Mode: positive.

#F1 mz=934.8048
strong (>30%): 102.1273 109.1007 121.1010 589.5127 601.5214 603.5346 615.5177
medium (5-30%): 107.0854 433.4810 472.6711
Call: Fragments with one fitting formula: 121.1010 C9H13+, 109.1007 C8H13+, 107.0854 C8H11+, 102.1273 C6H16N+. Retention 19.6 min. Collision energy 30.

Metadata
Organism: Caenorhabditis elegans
Acquired on: Thermo Orbitrap ID-X Tribrid
Run details: time: day 1 adult; material: whole worms (day 1 adults); medium: NGM plates with OP50, 51 mM NaCl; method: positive mode lipidomics, C18; genotype: wild type; sample source: C.Elegans tissue
Data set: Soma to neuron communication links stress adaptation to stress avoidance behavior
